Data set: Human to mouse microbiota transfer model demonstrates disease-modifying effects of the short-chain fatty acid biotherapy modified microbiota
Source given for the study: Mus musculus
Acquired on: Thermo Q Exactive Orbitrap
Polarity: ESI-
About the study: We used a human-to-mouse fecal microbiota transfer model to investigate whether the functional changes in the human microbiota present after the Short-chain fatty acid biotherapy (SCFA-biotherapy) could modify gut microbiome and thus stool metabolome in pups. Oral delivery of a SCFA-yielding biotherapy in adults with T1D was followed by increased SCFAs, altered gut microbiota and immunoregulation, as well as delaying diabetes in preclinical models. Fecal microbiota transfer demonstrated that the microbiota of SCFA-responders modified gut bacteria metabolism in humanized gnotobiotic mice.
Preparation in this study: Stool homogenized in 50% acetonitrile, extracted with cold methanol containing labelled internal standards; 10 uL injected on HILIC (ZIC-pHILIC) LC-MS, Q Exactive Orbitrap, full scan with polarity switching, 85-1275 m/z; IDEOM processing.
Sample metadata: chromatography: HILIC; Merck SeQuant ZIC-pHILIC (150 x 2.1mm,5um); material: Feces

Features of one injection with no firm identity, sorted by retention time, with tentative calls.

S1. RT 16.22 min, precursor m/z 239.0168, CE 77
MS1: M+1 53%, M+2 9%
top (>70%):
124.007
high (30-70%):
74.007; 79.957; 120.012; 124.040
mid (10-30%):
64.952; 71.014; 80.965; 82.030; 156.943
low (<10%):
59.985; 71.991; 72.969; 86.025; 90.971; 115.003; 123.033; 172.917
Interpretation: Low-mass fragments fit 115.003 C4H3O4-, 86.025 C3H4NO2-, 71.014 C3H3O2-. Formula: undetermined. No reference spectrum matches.

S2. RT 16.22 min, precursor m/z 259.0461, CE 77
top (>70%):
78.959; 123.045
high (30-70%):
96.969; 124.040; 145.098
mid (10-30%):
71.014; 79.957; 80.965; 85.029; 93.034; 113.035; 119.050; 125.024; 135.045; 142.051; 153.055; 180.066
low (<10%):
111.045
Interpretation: C10H11O8-; most likely C10H12O8 as [M-H]-. No structure assigned. Some main peaks are unassigned, so the spectrum may be mixed. The spectrum may be mixed.

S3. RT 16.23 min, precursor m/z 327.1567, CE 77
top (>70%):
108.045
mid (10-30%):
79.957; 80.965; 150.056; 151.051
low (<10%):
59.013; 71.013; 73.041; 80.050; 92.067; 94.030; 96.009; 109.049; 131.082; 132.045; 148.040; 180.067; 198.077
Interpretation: Low-mass fragments fit 131.082 C5H11N2O2-, 108.045 C6H6NO-, 96.009 C4H2NO2-, 80.050 C5H6N-, 71.013 C3H3O2-, 59.013 C2H3O2-. Candidate ion formulas, none certain: C15H23N2O6- (score 0.12, explains 76%). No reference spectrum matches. The spectrum may be mixed.

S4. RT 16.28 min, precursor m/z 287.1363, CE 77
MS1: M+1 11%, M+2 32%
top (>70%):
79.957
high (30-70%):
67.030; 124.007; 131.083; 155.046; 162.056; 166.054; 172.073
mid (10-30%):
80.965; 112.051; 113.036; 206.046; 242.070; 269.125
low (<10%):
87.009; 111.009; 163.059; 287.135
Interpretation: Precursor loses H2O to 269.125. Low-mass fragments fit 172.073 C6H10N3O3-, 155.046 C6H7N2O3-, 131.083 C5H11N2O2-, 113.036 C4H5N2O2-, 112.051 C4H6N3O-, 111.009 C5H3O3-, 87.009 C3H3O3-, 67.030 C3H3N2-. Formula: undetermined. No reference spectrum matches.

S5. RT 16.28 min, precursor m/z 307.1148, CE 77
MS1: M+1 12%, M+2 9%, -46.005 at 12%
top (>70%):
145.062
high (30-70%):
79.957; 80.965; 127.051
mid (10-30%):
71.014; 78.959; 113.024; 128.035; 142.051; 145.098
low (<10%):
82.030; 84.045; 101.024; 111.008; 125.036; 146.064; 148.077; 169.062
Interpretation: Precursor loses C6H10O5 to 145.062, C6H12O6 to 127.051. Low-mass fragments fit 169.062 C7H9N2O3-, 145.098 C6H13N2O2-, 145.062 C5H9N2O3-, 142.051 C6H8NO3-, 128.035 C5H6NO3-, 127.051 C5H7N2O2-, 125.036 C5H5N2O2-, 113.024 C5H5O3-, 111.008 C5H3O3-, 101.024 C4H5O3-, 84.045 C4H6NO-, 82.030 C4H4NO-, 71.014 C3H3O2-. Candidate ion formulas, none certain: C12H23N2O3S2- (score 0.16, explains 95%). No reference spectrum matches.

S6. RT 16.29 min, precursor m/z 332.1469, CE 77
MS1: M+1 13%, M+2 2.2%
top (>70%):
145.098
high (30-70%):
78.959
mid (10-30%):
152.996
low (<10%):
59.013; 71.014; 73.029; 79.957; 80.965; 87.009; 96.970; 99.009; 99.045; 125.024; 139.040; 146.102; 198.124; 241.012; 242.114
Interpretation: Low-mass fragments fit 145.098 C6H13N2O2-, 139.040 C7H7O3-. Formula: undetermined. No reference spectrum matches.

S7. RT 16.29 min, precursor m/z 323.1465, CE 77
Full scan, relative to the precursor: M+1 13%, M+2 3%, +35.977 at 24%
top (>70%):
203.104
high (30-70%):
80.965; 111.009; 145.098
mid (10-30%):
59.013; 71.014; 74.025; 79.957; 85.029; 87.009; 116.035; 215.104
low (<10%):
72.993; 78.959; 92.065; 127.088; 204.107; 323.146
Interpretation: Low-mass fragments fit 145.098 C6H13N2O2-, 127.088 C6H11N2O-, 116.035 C4H6NO3-, 111.009 C5H3O3-, 87.009 C3H3O3-, 85.029 C4H5O2-, 74.025 C2H4NO2-, 72.993 C2HO3-, 71.014 C3H3O2-, 59.013 C2H3O2-. Formula: undetermined. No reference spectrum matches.

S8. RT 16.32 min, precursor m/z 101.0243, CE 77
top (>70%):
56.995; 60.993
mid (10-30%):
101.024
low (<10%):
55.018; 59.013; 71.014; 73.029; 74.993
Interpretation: Tentative composition C4H5O3-. This spectrum alone may not be enough to confirm it. Some main peaks are unassigned, so the spectrum may be mixed. The spectrum may be mixed.
